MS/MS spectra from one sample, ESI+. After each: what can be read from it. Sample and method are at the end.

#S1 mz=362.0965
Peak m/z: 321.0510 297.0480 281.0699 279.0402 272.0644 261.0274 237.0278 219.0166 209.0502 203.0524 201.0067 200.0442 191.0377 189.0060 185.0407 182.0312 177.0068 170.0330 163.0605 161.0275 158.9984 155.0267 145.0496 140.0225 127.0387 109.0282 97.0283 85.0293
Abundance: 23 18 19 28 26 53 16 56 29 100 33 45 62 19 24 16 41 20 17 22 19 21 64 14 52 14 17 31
Mass differences fit C6H10O5 to 200.0442. RT 15 s.

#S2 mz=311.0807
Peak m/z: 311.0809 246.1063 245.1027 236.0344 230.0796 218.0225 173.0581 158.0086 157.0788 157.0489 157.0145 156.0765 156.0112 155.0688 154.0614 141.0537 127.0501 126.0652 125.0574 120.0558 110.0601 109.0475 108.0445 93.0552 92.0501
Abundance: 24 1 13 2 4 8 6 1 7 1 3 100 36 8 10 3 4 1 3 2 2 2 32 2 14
assignment: [C12H15N4O4S+ precursor] - [C12H13N4O2+ (loss of H2O2S)] - - [C6H8N3O4S+ (*S(=O)(=O)Nc1cc(OC)nc(OC)n1)] - - - - - [C6H10N3O2+ (*Nc1cc(OC)nc(OC)n1)] [C6H6NO2S+ (*S(=O)(=O)c1ccc(N)cc1)] - [C6H8N3O2+ (*Nc1cc(OC)nc(OC)n1)] - - - - - - - [C6H6NO+] - [C6H6N+ (*c1ccc(N)cc1)]
[M+H]+ of C12H14N4O4S, probably Sulfadimethoxine, COc1cc(NS(=O)(=O)c2ccc(N)cc2)nc(OC)n1. Class: Benzene and substituted derivatives. (p = 0.79). RT 262 s.
Candidates for C12H14N4O4S [M+H]+, with the chance of each: Sulfadimethoxine, COc1cc(NS(=O)(=O)c2ccc(N)cc2)nc(OC)n1 0.79; sulphamoprine, COc1cc(OC)nc(NS(=O)(=O)c2ccc(N)cc2)n1 0.09; Sulfadoxine, COc1ncnc(NS(=O)(=O)c2ccc(N)cc2)c1OC 0.05; not listed 0.07

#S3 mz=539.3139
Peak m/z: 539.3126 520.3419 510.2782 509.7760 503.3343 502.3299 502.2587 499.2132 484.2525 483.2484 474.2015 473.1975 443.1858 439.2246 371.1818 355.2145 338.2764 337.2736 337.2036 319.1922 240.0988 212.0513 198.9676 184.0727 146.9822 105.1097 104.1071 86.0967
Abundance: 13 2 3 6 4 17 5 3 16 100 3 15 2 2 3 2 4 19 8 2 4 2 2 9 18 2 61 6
Fragments with one fitting formula: 104.1071 C5H14NO+, 86.0967 C5H12N+. Commonly read as 104.1071 (choline), though other structures fit. RT 410 s.

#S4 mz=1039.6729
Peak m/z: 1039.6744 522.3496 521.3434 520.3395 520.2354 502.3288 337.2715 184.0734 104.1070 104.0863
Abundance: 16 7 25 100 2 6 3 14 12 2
Tentative composition C52H101N2O14P2+. Much of the strong signal is not assigned to this ion. RT 412 s.

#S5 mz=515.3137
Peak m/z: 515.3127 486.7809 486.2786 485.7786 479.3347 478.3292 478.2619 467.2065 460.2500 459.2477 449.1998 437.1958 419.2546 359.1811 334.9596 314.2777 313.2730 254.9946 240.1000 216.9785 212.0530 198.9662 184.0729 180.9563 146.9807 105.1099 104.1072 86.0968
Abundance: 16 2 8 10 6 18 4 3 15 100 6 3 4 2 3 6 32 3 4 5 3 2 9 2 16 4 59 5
Fragments with one fitting formula: 104.1072 C5H14NO+, 86.0968 C5H12N+. Commonly read as 104.1072 (choline), though other structures fit. RT 421 s.

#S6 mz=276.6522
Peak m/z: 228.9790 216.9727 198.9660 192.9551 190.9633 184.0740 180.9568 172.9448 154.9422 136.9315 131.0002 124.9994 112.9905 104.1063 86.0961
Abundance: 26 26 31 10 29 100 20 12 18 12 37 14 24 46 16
No confident match or formula. RT 422 s.

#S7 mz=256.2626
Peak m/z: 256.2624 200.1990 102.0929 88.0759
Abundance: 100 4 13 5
Tentative composition C16H34NO+. RT 501 s.

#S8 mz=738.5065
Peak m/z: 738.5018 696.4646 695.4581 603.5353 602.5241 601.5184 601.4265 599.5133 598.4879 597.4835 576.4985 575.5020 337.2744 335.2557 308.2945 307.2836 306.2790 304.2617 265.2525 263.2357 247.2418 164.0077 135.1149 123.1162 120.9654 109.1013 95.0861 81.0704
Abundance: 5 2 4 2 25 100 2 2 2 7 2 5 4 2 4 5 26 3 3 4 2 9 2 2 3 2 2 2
assignment: [C39H74NNaO8P+ precursor] - - - - [C37H70NaO4+] - - - [C37H66NaO4+] - - - - - - [C20H36NO+] - - - - [C2H8NNaO4P+] - - - - - -
Likely formula C39H74NO8P ([M+Na]+, ion C39H74NNaO8P+). Class: Glycerophospholipids. (p = 0.84). RT 555 s.

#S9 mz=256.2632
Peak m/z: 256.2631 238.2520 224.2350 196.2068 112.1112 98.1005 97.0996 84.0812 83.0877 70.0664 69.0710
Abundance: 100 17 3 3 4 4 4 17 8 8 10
assignment: [C16H34NO+ precursor] [C16H32N+ (loss of H2O)] - [C13H26N+ (loss of C3H8O)] [C7H14N+] - - [C5H10N+] - - -
Likely formula C16H33NO ([M+H]+, ion C16H34NO+). A better scan would help confirm this. (p = 0.79). RT 556 s.

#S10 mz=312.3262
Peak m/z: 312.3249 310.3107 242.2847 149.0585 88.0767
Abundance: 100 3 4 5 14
Composition C20H42NO+; not identified further. RT 566 s.

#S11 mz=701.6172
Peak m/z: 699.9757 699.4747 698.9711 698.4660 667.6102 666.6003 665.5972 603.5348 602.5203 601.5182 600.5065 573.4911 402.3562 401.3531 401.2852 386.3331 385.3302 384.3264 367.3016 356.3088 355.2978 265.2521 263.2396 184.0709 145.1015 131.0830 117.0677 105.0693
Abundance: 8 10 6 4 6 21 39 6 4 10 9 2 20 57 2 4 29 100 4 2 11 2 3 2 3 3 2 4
assignment: - - - - - - [C44H77N2O2+ (loss of 2 H2O)] [C39H71O4+ (loss of C5H10N2)] - [C39H69O4+] - - - [C26H45N2O+] - - - [C26H42NO+] - - [C25H39O+] - - - - - - [C8H9+]
Tentative composition C44H81N2O4+. Class: Fatty Acyls. (p = 0.67). RT 576 s.
Candidates for C44H80N2O4 [M+H]+, with the chance of each: CCCCCCC(O)CCCCCCCCCCC(=O)NCc1cccc(CNC(=O)CCCCCCCCCCC(O)CCCCCC)c1 0.28; CCCCCCC(O)CCCCCCCCCCC(=O)NCc1ccc(CNC(=O)CCCCCCCCCCC(O)CCCCCC)cc1 0.17; CCCCCCCC(O)CCCCCCCCCC(=O)NCc1cccc(CNC(=O)CCCCCCCCCC(O)CCCCCCC)c1 0.03; not listed 0.52

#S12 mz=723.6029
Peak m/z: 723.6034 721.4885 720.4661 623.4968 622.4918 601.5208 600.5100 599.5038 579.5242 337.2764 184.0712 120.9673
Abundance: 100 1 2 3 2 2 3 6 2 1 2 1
assignment: [C44H80N2NaO4+ precursor] - - - [C39H67NaO4+•] [C39H69O4+] - - - [C24H35N+•] - -
Tentative composition C44H80N2NaO4+. Another ion of the same compound would help confirm this. (p = 0.68). RT 577 s.

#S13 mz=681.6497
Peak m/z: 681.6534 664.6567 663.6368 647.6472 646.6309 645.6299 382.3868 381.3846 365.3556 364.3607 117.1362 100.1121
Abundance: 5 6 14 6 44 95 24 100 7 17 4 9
assignment: [C42H85N2O4+ precursor] - [C42H83N2O3+ (loss of H2O)] - - [C42H81N2O2+ (loss of 2 H2O)] - [C24H49N2O+] - - - [C6H14N+]
[M+H]+ of C42H84N2O4; a weak lead is CCCCCCC(O)CCCCCCCCCCC(=O)NCCCCCCNC(=O)CCCCCCCCCCC(O)CCCCCC or something close to it. Class: Fatty Acyls. (p = 0.51). RT 580 s.
Candidates for C42H84N2O4 [M+H]+, with the chance of each: CCCCCCC(O)CCCCCCCCCCC(=O)NCCCCCCNC(=O)CCCCCCCCCCC(O)CCCCCC 0.51; CCCCCCCCC(O)CCCCCCCCC(=O)NCCCCCCNC(=O)CCCCCCCCC(O)CCCCCCCC 0.04; not listed 0.45

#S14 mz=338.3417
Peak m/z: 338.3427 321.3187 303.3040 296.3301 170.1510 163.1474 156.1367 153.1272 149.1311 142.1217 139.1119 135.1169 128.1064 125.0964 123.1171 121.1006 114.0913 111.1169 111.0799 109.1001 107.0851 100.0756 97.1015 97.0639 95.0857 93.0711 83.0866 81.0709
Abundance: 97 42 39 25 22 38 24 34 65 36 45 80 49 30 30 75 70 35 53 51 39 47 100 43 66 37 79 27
assignment: [C22H44NO+ precursor] - [C22H39+ (loss of H2O + NH3)] [C20H42N+ (loss of C2H2O)] - [C12H19+] - [C10H17O+] - [C8H16NO+] [C9H15O+] [C10H15+] [C7H14NO+] [C8H13O+] [C9H15+] [C9H13+] [C6H12NO+] [C8H15+] [C7H11O+] [C8H13+] [C8H11+] [C5H10NO+] [C7H13+] [C6H9O+] [C7H11+] - - -
Likely formula C22H43NO ([M+H]+, ion C22H44NO+). Class: Fatty Acyls. (p = 0.97). RT 586 s.

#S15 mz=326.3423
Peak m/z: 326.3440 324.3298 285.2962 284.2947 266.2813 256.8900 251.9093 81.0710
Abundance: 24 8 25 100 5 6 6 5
assignment: [C21H44NO+ precursor] - - [C18H38NO+ (loss of C3H6)] - - - -
Composition C21H44NO+; not identified further. A better scan would help confirm this. (p = 0.97). RT 592 s.
Candidates for C21H43NO [M+H]+, with the chance of each: N-propan-2-yloctadecanamide, CCCCCCCCCCCCCCCCCC(=O)NC(C)C 0.20; 16-methyl-N-propan-2-ylheptadecanamide, CC(C)CCCCCCCCCCCCCCC(=O)NC(C)C 0.05; not listed 0.75

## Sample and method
Source given for the study: food metagenome
Mass spectrometer: maXis
Preparation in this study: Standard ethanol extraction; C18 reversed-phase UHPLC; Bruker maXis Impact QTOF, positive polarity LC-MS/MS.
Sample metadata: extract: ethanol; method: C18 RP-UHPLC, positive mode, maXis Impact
Data set: GFOP - Food - Plate11 grain nut
Keywords: Global FoodOmics, GFOP, food, grain, nut, metabolome
Accession: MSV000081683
